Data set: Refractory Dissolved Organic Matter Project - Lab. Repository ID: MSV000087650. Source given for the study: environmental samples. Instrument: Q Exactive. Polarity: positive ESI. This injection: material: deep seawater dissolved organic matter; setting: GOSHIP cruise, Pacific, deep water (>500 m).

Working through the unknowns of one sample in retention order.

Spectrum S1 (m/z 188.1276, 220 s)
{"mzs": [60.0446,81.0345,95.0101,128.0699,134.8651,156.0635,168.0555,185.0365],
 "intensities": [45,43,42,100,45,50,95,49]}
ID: Likely formula C9H17NO3 ([M+H]+, ion C9H18NO3+).

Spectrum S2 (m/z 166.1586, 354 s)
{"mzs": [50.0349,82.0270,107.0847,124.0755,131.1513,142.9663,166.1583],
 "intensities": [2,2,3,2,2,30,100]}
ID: Tentative composition C11H20N+. May be an in-source fragment.

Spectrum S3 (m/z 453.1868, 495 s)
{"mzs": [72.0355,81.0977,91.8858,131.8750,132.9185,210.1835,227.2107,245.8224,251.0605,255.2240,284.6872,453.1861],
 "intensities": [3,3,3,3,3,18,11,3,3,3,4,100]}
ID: Tentative composition C24H30NaO7+. This ion alone may not settle the call.

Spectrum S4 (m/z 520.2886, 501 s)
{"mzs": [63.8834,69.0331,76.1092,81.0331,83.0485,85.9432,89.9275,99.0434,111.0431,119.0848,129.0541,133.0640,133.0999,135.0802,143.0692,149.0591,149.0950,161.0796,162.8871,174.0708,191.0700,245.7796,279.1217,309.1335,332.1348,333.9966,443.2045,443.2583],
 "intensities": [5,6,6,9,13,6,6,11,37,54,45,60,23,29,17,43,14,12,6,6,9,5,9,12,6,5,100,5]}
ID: Likely formula C28H38O8 ([M+NH4]+, ion C28H42NO8+). (p = 0.76).
Assigned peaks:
m/z 69.0331 C4H5O+
m/z 81.0331 C5H5O+
m/z 83.0485 C5H7O+
m/z 99.0434 C5H7O2+
m/z 111.0431 C6H7O2+
m/z 119.0848 C9H11+
m/z 129.0541 C6H9O3+
m/z 133.0640 C9H9O+
m/z 133.0999 C10H13+
m/z 135.0802 C9H11O+
m/z 143.0692 C7H11O3+
m/z 149.0591 C9H9O2+
m/z 149.0950 C10H13O+
m/z 161.0796 C7H13O4+
m/z 191.0700 C11H11O3+
m/z 279.1217 C15H19O5+
m/z 443.2045 C25H31O7+ loss of C3H11NO

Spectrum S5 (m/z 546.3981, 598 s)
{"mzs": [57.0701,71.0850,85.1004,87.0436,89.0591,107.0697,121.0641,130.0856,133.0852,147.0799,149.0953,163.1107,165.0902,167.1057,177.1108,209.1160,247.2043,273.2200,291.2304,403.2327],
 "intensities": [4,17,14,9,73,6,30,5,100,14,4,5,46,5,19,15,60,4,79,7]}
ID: Tentatively CCCCCCCCCc1ccc(OCCOCCOCCOCCOCCOCCOCCO)cc1 or a related isomer (C29H52O8, [M+NH4]+). (p = 0.52).
Assigned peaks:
m/z 57.0701 C4H9+
m/z 71.0850 C5H11+
m/z 85.1004 C6H13+
m/z 87.0436 C4H7O2+
m/z 107.0697 C4H11O3+
m/z 121.0641 C8H9O+
m/z 147.0799 C10H11O+
m/z 149.0953 C10H13O+
m/z 163.1107 C11H15O+
m/z 165.0902 C10H13O2+
m/z 167.1057 C10H15O2+
m/z 209.1160 C12H17O3+
m/z 247.2043 C17H27O+
m/z 273.2200 C19H29O+
m/z 291.2304 C19H31O2+
Possible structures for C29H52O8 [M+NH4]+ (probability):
CCCCCCCCCc1ccc(OCCOCCOCCOCCOCCOCCOCCO)cc1 0.22
CCCCCCC(C)(C)c1ccc(OCCOCCOCCOCCOCCOCCOCCO)cc1 0.18
none of these 0.60
